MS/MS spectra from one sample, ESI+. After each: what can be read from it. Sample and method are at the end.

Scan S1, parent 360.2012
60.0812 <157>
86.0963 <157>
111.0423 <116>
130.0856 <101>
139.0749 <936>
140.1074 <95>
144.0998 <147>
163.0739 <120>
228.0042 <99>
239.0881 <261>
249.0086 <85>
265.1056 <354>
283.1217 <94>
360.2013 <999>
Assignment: Low-mass fragments fit 130.0856 C6H12NO2+, 86.0963 C5H12N+, 60.0812 C3H10N+. Possible markers: 86.0963 (leucine or isoleucine immonium). No formula scored well. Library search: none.

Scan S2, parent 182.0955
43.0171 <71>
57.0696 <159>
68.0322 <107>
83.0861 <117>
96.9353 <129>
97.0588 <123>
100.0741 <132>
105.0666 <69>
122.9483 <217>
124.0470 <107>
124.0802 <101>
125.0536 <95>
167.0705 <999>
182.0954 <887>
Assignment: Low-mass fragments fit 167.0705 C9H11O3+, 57.0696 C4H9+. No formula scored well. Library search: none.

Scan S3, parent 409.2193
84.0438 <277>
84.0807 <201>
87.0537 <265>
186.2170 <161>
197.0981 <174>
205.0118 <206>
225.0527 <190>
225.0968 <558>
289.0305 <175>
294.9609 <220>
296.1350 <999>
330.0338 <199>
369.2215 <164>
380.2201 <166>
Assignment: Low-mass fragments fit 84.0807 C5H10N+. Possible markers: 84.0807 (lysine or pipecolate immonium). No formula scored well. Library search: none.

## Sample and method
Sample origin: Homo sapiens
MS platform: 6545 Q-TOF LC/MS
Study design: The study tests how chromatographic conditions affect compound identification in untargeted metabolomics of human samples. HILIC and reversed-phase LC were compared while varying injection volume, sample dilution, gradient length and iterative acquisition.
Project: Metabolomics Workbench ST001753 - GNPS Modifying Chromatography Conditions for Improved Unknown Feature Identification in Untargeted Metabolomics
